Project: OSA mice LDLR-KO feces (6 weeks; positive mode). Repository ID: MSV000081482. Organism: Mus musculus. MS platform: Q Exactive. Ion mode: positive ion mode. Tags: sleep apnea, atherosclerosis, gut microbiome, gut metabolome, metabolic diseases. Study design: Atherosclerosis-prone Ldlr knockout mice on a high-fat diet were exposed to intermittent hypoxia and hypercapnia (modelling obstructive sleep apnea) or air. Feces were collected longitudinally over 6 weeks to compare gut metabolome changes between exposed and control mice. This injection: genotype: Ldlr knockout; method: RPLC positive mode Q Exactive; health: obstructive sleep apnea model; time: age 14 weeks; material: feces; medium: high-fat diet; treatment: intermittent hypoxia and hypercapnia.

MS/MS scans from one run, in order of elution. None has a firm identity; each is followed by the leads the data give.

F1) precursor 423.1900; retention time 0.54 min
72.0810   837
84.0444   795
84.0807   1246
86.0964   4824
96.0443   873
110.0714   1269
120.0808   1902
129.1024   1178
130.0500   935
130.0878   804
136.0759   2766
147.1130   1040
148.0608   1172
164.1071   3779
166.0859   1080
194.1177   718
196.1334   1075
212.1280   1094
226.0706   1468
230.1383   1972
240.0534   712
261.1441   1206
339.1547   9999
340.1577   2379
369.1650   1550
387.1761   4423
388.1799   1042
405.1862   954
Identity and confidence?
Low-mass fragments fit 130.0500 C5H8NO3+, 120.0808 C8H10N+, 86.0964 C5H12N+, 84.0807 C5H10N+, 84.0444 C4H6NO+, 72.0810 C4H10N+. Possible markers: 120.0808 (phenylalanine immonium), 86.0964 (leucine or isoleucine immonium). Formula: undetermined. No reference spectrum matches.

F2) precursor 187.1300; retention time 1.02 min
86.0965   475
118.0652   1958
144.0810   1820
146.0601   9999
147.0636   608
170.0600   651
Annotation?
Formula: undetermined. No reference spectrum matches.

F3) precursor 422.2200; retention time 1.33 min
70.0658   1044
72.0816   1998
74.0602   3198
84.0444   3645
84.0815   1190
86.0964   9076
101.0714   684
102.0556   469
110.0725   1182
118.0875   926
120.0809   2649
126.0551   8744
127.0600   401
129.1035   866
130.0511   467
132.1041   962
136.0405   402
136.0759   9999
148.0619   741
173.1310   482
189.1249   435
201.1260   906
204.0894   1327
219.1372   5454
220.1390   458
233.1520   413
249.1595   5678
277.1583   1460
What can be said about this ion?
Low-mass fragments fit 120.0809 C8H10N+, 101.0714 C4H9N2O+, 86.0964 C5H12N+, 84.0815 C5H10N+, 84.0444 C4H6NO+, 74.0602 C3H8NO+, 72.0816 C4H10N+, 70.0658 C4H8N+. Possible markers: 120.0809 (phenylalanine immonium), 86.0964 (leucine or isoleucine immonium), 84.0444 (glutamate or glutamine fragment). Formula: undetermined. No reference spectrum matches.

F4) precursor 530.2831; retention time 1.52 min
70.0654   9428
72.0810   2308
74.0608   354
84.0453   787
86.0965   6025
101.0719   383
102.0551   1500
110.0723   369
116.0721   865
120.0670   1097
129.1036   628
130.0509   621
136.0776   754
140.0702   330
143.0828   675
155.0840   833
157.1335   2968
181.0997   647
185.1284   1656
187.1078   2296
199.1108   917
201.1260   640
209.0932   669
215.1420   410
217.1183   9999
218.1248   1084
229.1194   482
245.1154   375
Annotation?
Best ion formula, uncertain: C23H40N5O9+. Confidence 0.90.
Fragment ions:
70.0654: C4H8N+
72.0810: C4H10N+
84.0453: C4H6NO+
86.0965: C5H12N+
102.0551: C4H8NO2+
130.0509: C5H8NO3+
157.1335: C8H17N2O+
185.1284: C9H17N2O2+
187.1078: C8H15N2O3+
199.1108: C14H15O+
209.0932: C10H13N2O3+
217.1183: C9H17N2O4+
218.1248: C7H16N5O3+
229.1194: C10H17N2O4+

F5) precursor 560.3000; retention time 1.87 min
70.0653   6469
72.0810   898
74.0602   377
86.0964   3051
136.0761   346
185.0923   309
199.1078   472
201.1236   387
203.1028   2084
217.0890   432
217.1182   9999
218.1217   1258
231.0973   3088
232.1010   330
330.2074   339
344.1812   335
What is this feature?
Low-mass fragments fit 86.0964 C5H12N+, 72.0810 C4H10N+, 70.0653 C4H8N+. Possible markers: 86.0964 (leucine or isoleucine immonium), 70.0653 (proline immonium). Formula: undetermined. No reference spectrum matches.

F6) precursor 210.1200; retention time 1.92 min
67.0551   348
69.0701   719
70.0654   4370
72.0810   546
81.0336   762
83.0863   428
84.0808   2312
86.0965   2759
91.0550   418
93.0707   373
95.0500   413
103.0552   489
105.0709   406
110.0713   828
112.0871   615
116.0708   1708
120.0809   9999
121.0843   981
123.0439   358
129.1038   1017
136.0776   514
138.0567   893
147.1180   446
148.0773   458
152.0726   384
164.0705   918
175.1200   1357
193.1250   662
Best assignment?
Low-mass fragments fit 116.0708 C5H10NO2+, 86.0965 C5H12N+, 84.0808 C5H10N+, 72.0810 C4H10N+, 70.0654 C4H8N+, 69.0701 C5H9+. Possible markers: 86.0965 (leucine or isoleucine immonium), 84.0808 (lysine or pipecolate immonium), 70.0654 (proline immonium). Formula: undetermined. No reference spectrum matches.

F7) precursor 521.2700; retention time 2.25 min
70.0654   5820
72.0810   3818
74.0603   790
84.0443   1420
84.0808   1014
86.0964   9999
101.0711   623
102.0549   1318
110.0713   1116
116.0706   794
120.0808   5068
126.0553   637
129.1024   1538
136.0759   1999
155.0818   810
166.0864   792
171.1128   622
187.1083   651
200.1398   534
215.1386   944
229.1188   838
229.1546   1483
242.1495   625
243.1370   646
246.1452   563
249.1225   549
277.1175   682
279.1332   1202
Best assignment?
Low-mass fragments fit 120.0808 C8H10N+, 116.0706 C5H10NO2+, 102.0549 C4H8NO2+, 101.0711 C4H9N2O+, 86.0964 C5H12N+, 84.0808 C5H10N+, 84.0443 C4H6NO+, 74.0603 C3H8NO+, 72.0810 C4H10N+, 70.0654 C4H8N+. Possible markers: 120.0808 (phenylalanine immonium), 86.0964 (leucine or isoleucine immonium), 70.0654 (proline immonium). Tentative formulas, best first: C23H41N2O11+ (score 0.14, explains 96%). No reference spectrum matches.

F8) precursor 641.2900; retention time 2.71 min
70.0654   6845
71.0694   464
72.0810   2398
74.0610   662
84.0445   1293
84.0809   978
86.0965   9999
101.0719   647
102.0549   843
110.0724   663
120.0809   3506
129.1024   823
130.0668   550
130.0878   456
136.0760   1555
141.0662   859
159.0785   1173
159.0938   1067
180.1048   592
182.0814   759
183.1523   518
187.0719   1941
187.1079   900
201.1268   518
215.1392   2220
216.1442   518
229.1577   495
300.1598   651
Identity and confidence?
Low-mass fragments fit 120.0809 C8H10N+, 102.0549 C4H8NO2+, 101.0719 C4H9N2O+, 86.0965 C5H12N+, 84.0809 C5H10N+, 84.0445 C4H6NO+, 74.0610 C3H8NO+, 72.0810 C4H10N+, 70.0654 C4H8N+. Possible markers: 120.0809 (phenylalanine immonium), 86.0965 (leucine or isoleucine immonium), 70.0654 (proline immonium). Formula: undetermined. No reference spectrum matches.

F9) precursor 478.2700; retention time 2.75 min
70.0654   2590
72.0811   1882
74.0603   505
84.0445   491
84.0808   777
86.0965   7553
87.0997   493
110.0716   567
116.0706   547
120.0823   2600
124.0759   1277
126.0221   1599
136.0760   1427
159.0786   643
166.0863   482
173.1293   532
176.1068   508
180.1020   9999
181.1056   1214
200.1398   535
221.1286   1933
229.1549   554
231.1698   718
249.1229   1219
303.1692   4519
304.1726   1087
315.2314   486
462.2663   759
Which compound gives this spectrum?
Low-mass fragments fit 116.0706 C5H10NO2+, 86.0965 C5H12N+, 84.0808 C5H10N+, 74.0603 C3H8NO+, 72.0811 C4H10N+, 70.0654 C4H8N+. Possible markers: 86.0965 (leucine or isoleucine immonium), 70.0654 (proline immonium). Formula: undetermined. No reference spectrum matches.

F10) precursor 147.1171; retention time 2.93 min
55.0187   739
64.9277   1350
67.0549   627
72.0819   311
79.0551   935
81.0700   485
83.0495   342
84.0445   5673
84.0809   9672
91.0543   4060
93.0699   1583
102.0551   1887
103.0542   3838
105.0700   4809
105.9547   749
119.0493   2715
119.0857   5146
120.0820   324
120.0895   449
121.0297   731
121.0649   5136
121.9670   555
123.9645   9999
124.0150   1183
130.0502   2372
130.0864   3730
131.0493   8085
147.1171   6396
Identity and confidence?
Neutral losses: C2H4 to 119.0857, C3H6 to 105.0700, C4H8 to 91.0543. Low-mass fragments fit 119.0857 C9H11+, 105.0700 C8H9+, 103.0542 C8H7+, 93.0699 C7H9+, 91.0543 C7H7+, 79.0551 C6H7+, 67.0549 C5H7+. Possible markers: 91.0543 (benzyl or tropylium). Formula: undetermined. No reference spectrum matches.

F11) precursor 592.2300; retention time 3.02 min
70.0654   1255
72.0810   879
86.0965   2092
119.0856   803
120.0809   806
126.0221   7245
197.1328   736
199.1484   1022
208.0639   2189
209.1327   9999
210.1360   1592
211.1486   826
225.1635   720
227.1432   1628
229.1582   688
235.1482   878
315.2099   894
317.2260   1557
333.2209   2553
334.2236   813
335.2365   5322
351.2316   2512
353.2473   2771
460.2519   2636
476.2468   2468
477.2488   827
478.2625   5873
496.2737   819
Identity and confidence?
Low-mass fragments fit 120.0809 C8H10N+, 119.0856 C9H11+, 86.0965 C5H12N+, 72.0810 C4H10N+, 70.0654 C4H8N+. Possible markers: 86.0965 (leucine or isoleucine immonium). Formula: undetermined. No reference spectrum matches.

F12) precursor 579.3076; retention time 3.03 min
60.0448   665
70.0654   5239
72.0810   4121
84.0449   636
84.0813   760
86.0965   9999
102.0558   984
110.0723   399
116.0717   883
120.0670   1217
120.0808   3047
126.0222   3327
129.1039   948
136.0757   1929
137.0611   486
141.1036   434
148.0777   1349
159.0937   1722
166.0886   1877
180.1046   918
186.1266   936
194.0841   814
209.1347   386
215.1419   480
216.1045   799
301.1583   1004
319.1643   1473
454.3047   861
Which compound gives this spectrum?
Low-mass fragments fit 120.0808 C8H10N+, 116.0717 C5H10NO2+, 102.0558 C4H8NO2+, 86.0965 C5H12N+, 84.0813 C5H10N+, 84.0449 C4H6NO+, 72.0810 C4H10N+, 70.0654 C4H8N+, 60.0448 C2H6NO+. Possible markers: 120.0808 (phenylalanine immonium), 86.0965 (leucine or isoleucine immonium), 70.0654 (proline immonium). Formula: undetermined. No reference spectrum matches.

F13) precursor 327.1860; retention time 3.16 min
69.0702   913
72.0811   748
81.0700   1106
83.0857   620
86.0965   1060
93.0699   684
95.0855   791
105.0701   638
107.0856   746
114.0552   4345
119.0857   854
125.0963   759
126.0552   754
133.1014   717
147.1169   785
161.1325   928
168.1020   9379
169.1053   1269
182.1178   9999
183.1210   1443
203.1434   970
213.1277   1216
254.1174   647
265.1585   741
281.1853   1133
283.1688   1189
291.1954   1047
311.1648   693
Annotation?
Low-mass fragments fit 161.1325 C12H17+, 147.1169 C11H15+, 133.1014 C10H13+, 119.0857 C9H11+, 114.0552 C5H8NO2+, 107.0856 C8H11+, 105.0701 C8H9+, 95.0855 C7H11+, 93.0699 C7H9+, 86.0965 C5H12N+, 83.0857 C6H11+, 81.0700 C6H9+, 72.0811 C4H10N+, 69.0702 C5H9+. Formula: undetermined. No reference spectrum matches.

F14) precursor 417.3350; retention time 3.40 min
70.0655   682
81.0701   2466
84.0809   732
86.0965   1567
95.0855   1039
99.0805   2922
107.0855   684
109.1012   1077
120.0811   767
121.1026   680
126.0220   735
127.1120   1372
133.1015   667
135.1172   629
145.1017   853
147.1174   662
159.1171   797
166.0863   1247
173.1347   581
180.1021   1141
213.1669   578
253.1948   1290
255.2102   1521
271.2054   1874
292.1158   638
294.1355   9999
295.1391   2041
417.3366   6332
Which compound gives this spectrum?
Low-mass fragments fit 159.1171 C12H15+, 147.1174 C11H15+, 145.1017 C11H13+, 135.1172 C10H15+, 133.1015 C10H13+, 120.0811 C8H10N+, 109.1012 C8H13+, 107.0855 C8H11+, 95.0855 C7H11+, 86.0965 C5H12N+, 84.0809 C5H10N+, 81.0701 C6H9+, 70.0655 C4H8N+. Possible markers: 86.0965 (leucine or isoleucine immonium). Formula: undetermined. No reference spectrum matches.

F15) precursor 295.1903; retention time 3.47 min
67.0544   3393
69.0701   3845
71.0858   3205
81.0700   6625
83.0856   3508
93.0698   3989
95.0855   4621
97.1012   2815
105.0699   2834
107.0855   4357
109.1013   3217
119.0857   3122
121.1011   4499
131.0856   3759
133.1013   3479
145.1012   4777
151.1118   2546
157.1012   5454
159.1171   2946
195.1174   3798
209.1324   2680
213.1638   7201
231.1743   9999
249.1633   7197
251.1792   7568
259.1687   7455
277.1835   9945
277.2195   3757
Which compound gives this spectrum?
Neutral losses: 2 H2O to 259.1687, CH2O2 + H2O to 231.1743. Low-mass fragments fit 159.1171 C12H15+, 145.1012 C11H13+, 133.1013 C10H13+, 131.0856 C10H11+, 121.1011 C9H13+, 119.0857 C9H11+, 109.1013 C8H13+, 107.0855 C8H11+, 105.0699 C8H9+, 97.1012 C7H13+, 95.0855 C7H11+, 93.0698 C7H9+, 83.0856 C6H11+, 81.0700 C6H9+, 71.0858 C5H11+, 69.0701 C5H9+, 67.0544 C5H7+. Formula: undetermined. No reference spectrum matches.

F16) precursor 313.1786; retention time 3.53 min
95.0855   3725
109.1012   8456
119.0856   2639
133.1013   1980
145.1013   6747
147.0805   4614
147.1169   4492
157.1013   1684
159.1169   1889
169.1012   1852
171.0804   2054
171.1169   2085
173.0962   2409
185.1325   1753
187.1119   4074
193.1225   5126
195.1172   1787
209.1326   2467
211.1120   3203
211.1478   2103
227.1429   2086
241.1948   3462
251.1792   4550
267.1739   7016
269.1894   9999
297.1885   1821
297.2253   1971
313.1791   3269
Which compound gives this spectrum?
Neutral losses: CO2 to 269.1894, CH2O2 to 267.1739. Low-mass fragments fit 171.1169 C13H15+, 169.1012 C13H13+, 159.1169 C12H15+, 157.1013 C12H13+, 147.1169 C11H15+, 145.1013 C11H13+, 133.1013 C10H13+, 119.0856 C9H11+, 109.1012 C8H13+, 95.0855 C7H11+. Formula: undetermined. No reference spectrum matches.

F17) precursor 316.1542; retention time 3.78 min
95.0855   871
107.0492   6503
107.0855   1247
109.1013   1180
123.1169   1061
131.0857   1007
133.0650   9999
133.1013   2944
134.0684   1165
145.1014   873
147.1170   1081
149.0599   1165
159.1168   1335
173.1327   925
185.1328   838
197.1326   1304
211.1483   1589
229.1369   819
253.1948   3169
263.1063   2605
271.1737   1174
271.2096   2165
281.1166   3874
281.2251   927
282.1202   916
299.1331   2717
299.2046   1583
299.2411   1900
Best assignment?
Tentatively Enterolactone, O=C1OCC(Cc2cccc(O)c2)C1Cc1cccc(O)c1 (C18H18O4, [M+NH4]+). Confidence 0.58.
Ranked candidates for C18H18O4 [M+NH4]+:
Enterolactone, O=C1OCC(Cc2cccc(O)c2)C1Cc1cccc(O)c1: 0.58
4,4-bis[(3-hydroxyphenyl)methyl]oxolan-2-one, O=C1CC(Cc2cccc(O)c2)(Cc2cccc(O)c2)CO1: 0.09
none of these: 0.33
Fragment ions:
95.0855: C7H11+
107.0492: C7H7O+
107.0855: C8H11+
109.1013: C8H13+
123.1169: C9H15+
131.0857: C10H11+
133.0650: C9H9O+
133.1013: C10H13+
145.1014: C11H13+
147.1170: C11H15+
149.0599: C9H9O2+
159.1168: C12H15+
173.1327: C13H17+
185.1328: C14H17+
197.1326: C15H17+
211.1483: C16H19+
263.1063: C18H15O2+ (2 H2O + NH3 lost)
281.1166: C18H17O3+ (H2O + NH3 lost)

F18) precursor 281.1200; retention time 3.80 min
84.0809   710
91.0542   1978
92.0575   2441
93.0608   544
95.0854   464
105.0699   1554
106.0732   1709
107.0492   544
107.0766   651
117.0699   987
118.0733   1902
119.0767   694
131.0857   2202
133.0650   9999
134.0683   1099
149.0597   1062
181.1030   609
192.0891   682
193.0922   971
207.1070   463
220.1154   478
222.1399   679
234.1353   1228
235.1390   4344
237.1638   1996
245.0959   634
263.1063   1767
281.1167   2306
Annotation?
Low-mass fragments fit 131.0857 C10H11+, 117.0699 C9H9+, 105.0699 C8H9+, 91.0542 C7H7+. Possible markers: 91.0542 (benzyl or tropylium). Formula: undetermined. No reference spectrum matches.

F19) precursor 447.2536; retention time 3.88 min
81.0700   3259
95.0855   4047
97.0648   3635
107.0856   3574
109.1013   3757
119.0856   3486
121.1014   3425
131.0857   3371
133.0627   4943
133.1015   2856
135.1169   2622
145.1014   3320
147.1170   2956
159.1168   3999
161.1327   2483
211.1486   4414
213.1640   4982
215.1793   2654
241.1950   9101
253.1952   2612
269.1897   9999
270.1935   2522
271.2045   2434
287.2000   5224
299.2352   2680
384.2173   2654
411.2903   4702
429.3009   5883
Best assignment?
Low-mass fragments fit 161.1327 C12H17+, 159.1168 C12H15+, 147.1170 C11H15+, 145.1014 C11H13+, 135.1169 C10H15+, 133.1015 C10H13+, 131.0857 C10H11+, 121.1014 C9H13+, 119.0856 C9H11+, 109.1013 C8H13+, 107.0856 C8H11+, 95.0855 C7H11+, 81.0700 C6H9+. Formula: undetermined. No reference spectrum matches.
